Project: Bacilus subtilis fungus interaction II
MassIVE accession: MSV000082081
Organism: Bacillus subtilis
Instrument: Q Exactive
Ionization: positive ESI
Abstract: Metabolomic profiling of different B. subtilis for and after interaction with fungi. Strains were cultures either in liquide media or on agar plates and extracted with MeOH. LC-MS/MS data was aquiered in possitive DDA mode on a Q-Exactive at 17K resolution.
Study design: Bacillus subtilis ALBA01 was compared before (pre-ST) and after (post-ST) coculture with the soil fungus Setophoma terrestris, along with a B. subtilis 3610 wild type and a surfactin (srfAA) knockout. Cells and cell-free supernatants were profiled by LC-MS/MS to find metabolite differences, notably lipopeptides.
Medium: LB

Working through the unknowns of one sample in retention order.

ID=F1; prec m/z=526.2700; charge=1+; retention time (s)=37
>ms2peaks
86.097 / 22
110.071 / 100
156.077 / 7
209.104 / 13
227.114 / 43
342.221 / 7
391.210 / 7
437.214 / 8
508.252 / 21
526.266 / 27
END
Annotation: Low-mass fragments fit 156.077 C6H10N3O2+, 110.071 C5H8N3+, 86.097 C5H12N+. Possible markers: 110.071 (histidine immonium), 86.097 (leucine or isoleucine immonium). Tentative formulas, best first: C24H40N5O6S+ (score 0.13, explains 84%). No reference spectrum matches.

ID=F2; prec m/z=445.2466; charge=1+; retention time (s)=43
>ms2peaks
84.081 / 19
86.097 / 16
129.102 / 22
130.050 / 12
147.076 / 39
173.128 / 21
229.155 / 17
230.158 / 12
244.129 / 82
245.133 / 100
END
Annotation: Low-mass fragments fit 147.076 C5H11N2O3+, 130.050 C5H8NO3+, 129.102 C6H13N2O+, 86.097 C5H12N+, 84.081 C5H10N+. Possible markers: 86.097 (leucine or isoleucine immonium), 84.081 (lysine or pipecolate immonium). Formula: undetermined. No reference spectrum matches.

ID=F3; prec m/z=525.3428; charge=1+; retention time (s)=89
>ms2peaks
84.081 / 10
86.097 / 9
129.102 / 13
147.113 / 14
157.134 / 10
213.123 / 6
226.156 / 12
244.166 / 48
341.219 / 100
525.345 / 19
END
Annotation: Low-mass fragments fit 157.134 C8H17N2O+, 147.113 C6H15N2O2+, 129.102 C6H13N2O+, 86.097 C5H12N+, 84.081 C5H10N+. Formula: undetermined. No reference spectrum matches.

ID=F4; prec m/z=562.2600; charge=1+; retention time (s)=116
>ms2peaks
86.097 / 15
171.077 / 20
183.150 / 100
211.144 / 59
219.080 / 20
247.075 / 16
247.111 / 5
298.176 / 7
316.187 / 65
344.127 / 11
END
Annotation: Low-mass fragments fit 171.077 C7H11N2O3+, 86.097 C5H12N+. Formula: undetermined. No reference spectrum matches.

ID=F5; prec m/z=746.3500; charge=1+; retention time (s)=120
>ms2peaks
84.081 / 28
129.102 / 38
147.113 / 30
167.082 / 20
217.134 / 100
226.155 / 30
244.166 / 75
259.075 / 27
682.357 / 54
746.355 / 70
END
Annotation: Low-mass fragments fit 167.082 C8H11N2O2+, 147.113 C6H15N2O2+, 129.102 C6H13N2O+, 84.081 C5H10N+. Possible markers: 84.081 (lysine or pipecolate immonium). Tentative formulas, best first: C37H52N3O13+ (score 0.18, explains 92%). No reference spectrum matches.

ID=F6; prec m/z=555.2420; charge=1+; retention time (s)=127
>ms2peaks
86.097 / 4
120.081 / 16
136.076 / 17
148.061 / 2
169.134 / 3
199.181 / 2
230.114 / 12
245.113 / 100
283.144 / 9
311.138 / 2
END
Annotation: Low-mass fragments fit 136.076 C8H10NO+, 120.081 C8H10N+. Possible markers: 136.076 (tyrosine immonium), 120.081 (phenylalanine immonium). Formula: undetermined. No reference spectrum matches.

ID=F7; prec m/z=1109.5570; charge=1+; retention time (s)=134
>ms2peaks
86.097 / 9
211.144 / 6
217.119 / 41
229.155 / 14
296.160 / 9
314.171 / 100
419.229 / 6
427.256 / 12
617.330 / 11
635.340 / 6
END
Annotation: Low-mass fragments fit 86.097 C5H12N+. Formula: undetermined. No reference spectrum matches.

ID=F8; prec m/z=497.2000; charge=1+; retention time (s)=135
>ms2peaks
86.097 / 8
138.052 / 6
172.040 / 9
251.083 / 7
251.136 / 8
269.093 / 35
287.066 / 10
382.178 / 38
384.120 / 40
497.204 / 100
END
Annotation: Low-mass fragments fit 86.097 C5H12N+. Possible markers: 86.097 (leucine or isoleucine immonium). Formula: undetermined. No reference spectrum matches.

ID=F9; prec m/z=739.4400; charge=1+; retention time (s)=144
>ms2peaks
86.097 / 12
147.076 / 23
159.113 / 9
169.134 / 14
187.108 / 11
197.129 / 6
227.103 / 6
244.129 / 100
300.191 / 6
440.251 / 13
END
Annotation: Low-mass fragments fit 169.134 C9H17N2O+, 159.113 C7H15N2O2+, 147.076 C5H11N2O3+, 86.097 C5H12N+. Formula: undetermined. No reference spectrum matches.

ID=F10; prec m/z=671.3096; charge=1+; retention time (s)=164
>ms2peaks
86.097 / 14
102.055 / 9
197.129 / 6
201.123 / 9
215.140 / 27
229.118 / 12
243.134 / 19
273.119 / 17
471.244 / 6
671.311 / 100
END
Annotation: Low-mass fragments fit 102.055 C4H8NO2+, 86.097 C5H12N+. Possible markers: 86.097 (leucine or isoleucine immonium). Formula: undetermined. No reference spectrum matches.

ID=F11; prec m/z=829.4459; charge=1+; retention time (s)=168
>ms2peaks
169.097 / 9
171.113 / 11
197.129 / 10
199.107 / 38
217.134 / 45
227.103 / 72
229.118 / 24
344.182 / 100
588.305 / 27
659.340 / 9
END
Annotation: Likely formula C40H60N8O11 ([M+H]+, ion C40H61N8O11+). Likely class: Polypeptides.
Peaks:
m/z 169.097 C8H13N2O2+
m/z 171.113 C8H15N2O2+
m/z 197.129 C10H17N2O2+
m/z 199.107 C9H15N2O3+
m/z 217.134 C13H17N2O+
m/z 227.103 C10H15N2O4+
m/z 229.118 C10H17N2O4+
m/z 344.182 C15H26N3O6+
m/z 659.340 C32H47N6O9+

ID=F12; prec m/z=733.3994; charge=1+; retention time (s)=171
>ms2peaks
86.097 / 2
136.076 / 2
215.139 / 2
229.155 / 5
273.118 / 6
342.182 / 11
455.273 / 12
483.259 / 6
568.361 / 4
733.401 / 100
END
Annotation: Low-mass fragments fit 136.076 C8H10NO+, 86.097 C5H12N+. Possible markers: 136.076 (tyrosine immonium), 86.097 (leucine or isoleucine immonium). Formula: undetermined. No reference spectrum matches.

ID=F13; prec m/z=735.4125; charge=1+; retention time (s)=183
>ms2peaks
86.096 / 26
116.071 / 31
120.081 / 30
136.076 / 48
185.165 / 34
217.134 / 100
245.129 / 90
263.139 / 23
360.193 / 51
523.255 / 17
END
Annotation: Low-mass fragments fit 136.076 C8H10NO+, 120.081 C8H10N+, 116.071 C5H10NO2+, 86.096 C5H12N+. Possible markers: 136.076 (tyrosine immonium), 120.081 (phenylalanine immonium), 86.096 (leucine or isoleucine immonium). Formula: undetermined. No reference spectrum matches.

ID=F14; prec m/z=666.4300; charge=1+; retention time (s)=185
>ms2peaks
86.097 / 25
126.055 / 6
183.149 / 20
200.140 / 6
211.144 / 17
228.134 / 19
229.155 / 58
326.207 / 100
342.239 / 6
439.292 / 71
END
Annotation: Low-mass fragments fit 126.055 C6H8NO2+, 86.097 C5H12N+. Possible markers: 86.097 (leucine or isoleucine immonium). Formula: undetermined. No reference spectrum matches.

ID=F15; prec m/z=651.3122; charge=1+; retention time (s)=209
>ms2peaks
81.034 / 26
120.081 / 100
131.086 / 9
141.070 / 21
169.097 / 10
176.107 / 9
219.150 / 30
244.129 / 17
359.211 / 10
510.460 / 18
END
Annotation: Low-mass fragments fit 169.097 C8H13N2O2+, 141.070 C11H9+, 131.086 C10H11+, 120.081 C8H10N+, 81.034 C5H5O+. Possible markers: 120.081 (phenylalanine immonium). Formula: undetermined. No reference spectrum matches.

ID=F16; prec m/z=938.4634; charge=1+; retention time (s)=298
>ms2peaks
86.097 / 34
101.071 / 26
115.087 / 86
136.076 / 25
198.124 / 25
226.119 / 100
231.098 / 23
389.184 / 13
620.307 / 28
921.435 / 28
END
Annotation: Low-mass fragments fit 136.076 C8H10NO+, 115.087 C5H11N2O+, 101.071 C4H9N2O+, 86.097 C5H12N+. Possible markers: 136.076 (tyrosine immonium), 86.097 (leucine or isoleucine immonium). Formula: undetermined. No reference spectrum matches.

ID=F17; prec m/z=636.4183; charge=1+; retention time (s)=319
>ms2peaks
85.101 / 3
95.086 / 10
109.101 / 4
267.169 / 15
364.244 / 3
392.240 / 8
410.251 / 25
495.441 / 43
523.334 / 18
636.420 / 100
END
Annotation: Low-mass fragments fit 109.101 C8H13+, 95.086 C7H11+, 85.101 C6H13+. Formula: undetermined. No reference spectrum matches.

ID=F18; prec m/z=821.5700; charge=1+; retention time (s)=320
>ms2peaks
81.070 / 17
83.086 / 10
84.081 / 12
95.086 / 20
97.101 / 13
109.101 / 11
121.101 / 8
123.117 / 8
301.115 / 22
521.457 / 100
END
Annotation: Low-mass fragments fit 123.117 C9H15+, 121.101 C9H13+, 109.101 C8H13+, 97.101 C7H13+, 95.086 C7H11+, 84.081 C5H10N+, 83.086 C6H11+, 81.070 C6H9+. Formula: undetermined. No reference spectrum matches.

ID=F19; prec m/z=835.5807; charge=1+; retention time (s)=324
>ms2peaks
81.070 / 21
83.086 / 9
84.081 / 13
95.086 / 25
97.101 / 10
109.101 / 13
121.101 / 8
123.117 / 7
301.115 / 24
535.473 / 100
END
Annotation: Low-mass fragments fit 123.117 C9H15+, 121.101 C9H13+, 109.101 C8H13+, 97.101 C7H13+, 95.086 C7H11+, 84.081 C5H10N+, 83.086 C6H11+, 81.070 C6H9+. Formula: undetermined. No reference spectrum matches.

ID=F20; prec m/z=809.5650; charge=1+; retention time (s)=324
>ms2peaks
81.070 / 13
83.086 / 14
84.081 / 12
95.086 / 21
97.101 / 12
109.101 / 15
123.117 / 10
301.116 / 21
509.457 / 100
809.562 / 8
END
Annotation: Likely formula C41H81N2O11P ([M+H]+, ion C41H82N2O11P+). Likely class: Glycerophospholipids.
Peaks:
m/z 81.070 C6H9+
m/z 83.086 C6H11+
m/z 84.081 C5H10N+
m/z 95.086 C7H11+
m/z 97.101 C7H13+
m/z 109.101 C8H13+
m/z 123.117 C9H15+
m/z 301.116 C9H22N2O7P+
m/z 509.457 C32H61O4+
m/z 809.562 precursor
Candidates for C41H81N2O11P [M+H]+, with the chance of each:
CCCCCCCCCCCCCCC(=O)OCC(COP(=O)(O)OCC(O)COC(=O)C(N)CCCCN)OC(=O)CCCCCCCCCCCCC: 29%
CCCCCCCCCCCCCCC(=O)OC(COC(=O)CCCCCCCCCCCCC)COP(=O)(O)OCC(O)COC(=O)C(N)CCCCN (in silico): 13%
none of these: 58%

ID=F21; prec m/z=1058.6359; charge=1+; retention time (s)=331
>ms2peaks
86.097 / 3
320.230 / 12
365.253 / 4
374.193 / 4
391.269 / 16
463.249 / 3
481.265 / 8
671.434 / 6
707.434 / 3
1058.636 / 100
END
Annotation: Likely formula C52H89N7O14 ([M+Na]+, ion C52H89N7NaO14+). Likely class: Peptidomimetics.
Peaks:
m/z 86.097 C5H12N+
m/z 320.230 C13H30N5O4+
m/z 1058.636 precursor

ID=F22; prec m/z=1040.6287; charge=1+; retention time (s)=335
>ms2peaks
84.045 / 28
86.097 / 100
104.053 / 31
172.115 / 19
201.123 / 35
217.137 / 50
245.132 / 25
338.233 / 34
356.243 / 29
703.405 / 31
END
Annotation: Low-mass fragments fit 86.097 C5H12N+, 84.045 C4H6NO+. Possible markers: 86.097 (leucine or isoleucine immonium), 84.045 (glutamate or glutamine fragment). Formula: undetermined. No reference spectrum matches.

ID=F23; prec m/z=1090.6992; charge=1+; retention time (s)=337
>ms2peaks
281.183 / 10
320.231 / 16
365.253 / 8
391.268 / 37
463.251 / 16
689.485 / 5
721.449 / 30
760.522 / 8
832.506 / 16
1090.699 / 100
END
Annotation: Tentative composition C54H97N7NaO14+. This ion alone may not settle the call.
Peaks:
m/z 281.183 C10H25N4O5+
m/z 320.231 C16H31N3NaO2+
m/z 1090.699 precursor

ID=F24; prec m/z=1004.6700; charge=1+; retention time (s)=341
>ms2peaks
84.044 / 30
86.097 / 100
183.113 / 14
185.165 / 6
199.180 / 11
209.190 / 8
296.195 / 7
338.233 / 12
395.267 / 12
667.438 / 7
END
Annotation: Low-mass fragments fit 86.097 C5H12N+, 84.044 C4H6NO+. Possible markers: 86.097 (leucine or isoleucine immonium), 84.044 (glutamate or glutamine fragment). Formula: undetermined. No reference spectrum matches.

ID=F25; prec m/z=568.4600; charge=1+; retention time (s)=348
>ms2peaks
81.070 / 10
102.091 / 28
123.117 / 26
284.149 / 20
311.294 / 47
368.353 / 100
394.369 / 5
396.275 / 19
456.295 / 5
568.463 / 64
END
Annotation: Low-mass fragments fit 123.117 C9H15+, 102.091 C5H12NO+, 81.070 C6H9+. Formula: undetermined. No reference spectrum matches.

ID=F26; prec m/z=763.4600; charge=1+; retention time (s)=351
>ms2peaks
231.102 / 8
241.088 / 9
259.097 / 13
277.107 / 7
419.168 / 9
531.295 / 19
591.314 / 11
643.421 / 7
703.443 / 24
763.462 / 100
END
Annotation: Tentative composition C40H68NaO12+.
Peaks:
m/z 231.102 C14H15O3+
m/z 259.097 C15H15O4+
m/z 277.107 C15H17O5+
m/z 419.168 C20H28NaO8+
m/z 531.295 C28H44NaO8+
m/z 591.314 C30H48NaO10+
m/z 643.421 C38H59O8+
m/z 703.443 C40H63O10+ loss of H5NaO2
m/z 763.462 precursor

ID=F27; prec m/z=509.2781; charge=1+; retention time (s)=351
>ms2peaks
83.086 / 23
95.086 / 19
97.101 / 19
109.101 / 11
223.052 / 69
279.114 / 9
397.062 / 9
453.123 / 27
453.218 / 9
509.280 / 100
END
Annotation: Likely formula C29H43O4P ([M+Na]+, ion C29H43NaO4P+). This ion alone may not settle the call.
Peaks:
m/z 83.086 C6H11+
m/z 95.086 C7H11+
m/z 97.101 C7H13+
m/z 109.101 C8H13+
m/z 453.218 C25H35NaO4P+ loss of C4H8
m/z 509.280 precursor

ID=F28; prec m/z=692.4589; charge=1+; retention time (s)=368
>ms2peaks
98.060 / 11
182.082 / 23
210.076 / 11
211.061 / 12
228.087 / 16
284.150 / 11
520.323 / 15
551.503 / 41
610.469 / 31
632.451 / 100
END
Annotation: Low-mass fragments fit 98.060 C5H8NO+. Formula: undetermined. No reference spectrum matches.

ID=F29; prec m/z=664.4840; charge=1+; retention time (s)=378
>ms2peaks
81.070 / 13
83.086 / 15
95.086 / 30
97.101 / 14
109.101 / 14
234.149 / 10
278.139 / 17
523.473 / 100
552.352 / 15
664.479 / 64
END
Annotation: Low-mass fragments fit 109.101 C8H13+, 97.101 C7H13+, 95.086 C7H11+, 83.086 C6H11+, 81.070 C6H9+. Tentative formulas, best first: C35H70NO8S+ (score 0.11, explains 87%). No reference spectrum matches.

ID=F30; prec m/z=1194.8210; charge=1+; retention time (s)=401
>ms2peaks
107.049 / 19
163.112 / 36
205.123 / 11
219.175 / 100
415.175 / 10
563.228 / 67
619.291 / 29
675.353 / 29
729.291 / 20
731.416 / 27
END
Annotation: [M+NH4]+ of C73H108O12, probably Antioxidant 1010, CC(C)(C)c1cc(CCC(=O)OCC(COC(=O)CCc2cc(C(C)(C)C)c(O)c(C(C)(C)C)c2)(COC(=O)CCc2cc(C(C)(C)C)c(O)c(C(C)(C)C)c2)COC(=O)CCc2cc(C(C)(C)C)c(O)c(C(C)(C)C)c2)cc(C(C)(C)C)c1O.
Peaks:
m/z 107.049 C7H7O+ hydroxybenzyl
m/z 163.112 C11H15O+
m/z 205.123 C13H17O2+
m/z 219.175 C15H23O+ (*Cc1cc(C(C)(C)C)c(O)c(C(C)(C)C)c1)
m/z 415.175 C23H27O7+
m/z 675.353 C40H51O9+
m/z 729.291 C41H45O12+
m/z 731.416 C44H59O9+
Candidates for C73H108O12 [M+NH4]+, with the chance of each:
Antioxidant 1010, CC(C)(C)c1cc(CCC(=O)OCC(COC(=O)CCc2cc(C(C)(C)C)c(O)c(C(C)(C)C)c2)(COC(=O)CCc2cc(C(C)(C)C)c(O)c(C(C)(C)C)c2)COC(=O)CCc2cc(C(C)(C)C)c(O)c(C(C)(C)C)c2)cc(C(C)(C)C)c1O: 85%
none of these: 15%
